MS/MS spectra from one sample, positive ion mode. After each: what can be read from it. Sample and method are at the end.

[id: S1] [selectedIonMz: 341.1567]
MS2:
105.033 [100] <C7H5O+> / 109.099 [22] / 121.060 [10] / 121.102 [14] <C9H13+>
123.080 [13] / 137.095 [9] / 163.077 [54] <C10H11O2+> / 163.110 [10]
167.069 [9] / 181.087 [10] <C10H13O3+> / 183.063 [17] <C7H12NaO4+> / 209.079 [33]
339.176 [9] / 341.152 [13]
-> Tentative composition C15H26NaO7+. The call may need more than this one scan. Confidence 0.69. RT 7.2 min.

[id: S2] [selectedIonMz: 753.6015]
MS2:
123.041 [8] / 135.116 [9] <C10H15+> / 149.133 [12] <C11H17+> / 163.147 [11] <C12H19+>
177.162 [6] <C13H21+> / 195.137 [13] <C12H19O2+> / 209.081 [7] / 249.184 [7] <C16H25O2+>
263.199 [8] <C17H27O2+> / 323.275 [14] <C24H35+> / 341.284 [18] <C24H37O+> / 359.294 [100] <C24H39O2+>
360.297 [26] / 751.386 [51]
-> The ion is C48H81O6+. This scan alone may not settle the call. Confidence 0.98. RT 7.4 min.

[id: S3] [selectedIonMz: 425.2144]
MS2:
109.063 [71] / 121.062 [56] <C6H10NaO+> / 121.104 [49] / 123.042 [77]
123.080 [69] / 137.055 [48] / 139.077 [61] / 149.132 [48] <C11H17+>
179.107 [58] <C11H15O2+> / 181.084 [100] / 183.063 [48] <C7H12NaO4+> / 209.078 [79]
237.110 [81] / 423.239 [48]
-> C20H34NaO8+; most likely C20H34O8 as [M+Na]+. No structure assigned. Confidence 0.82. RT 7.5 min.

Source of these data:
Source: Homo sapiens
Acquired on: maXis
Study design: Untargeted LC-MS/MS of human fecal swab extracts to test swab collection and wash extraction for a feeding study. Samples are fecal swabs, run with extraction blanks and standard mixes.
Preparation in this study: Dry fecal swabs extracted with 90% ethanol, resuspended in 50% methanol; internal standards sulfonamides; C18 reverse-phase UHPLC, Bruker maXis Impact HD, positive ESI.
Material: feces (swab extract)
Method: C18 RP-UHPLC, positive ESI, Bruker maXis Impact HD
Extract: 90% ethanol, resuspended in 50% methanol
Dataset: feeding study
Tags: human, fecal, swab wash test
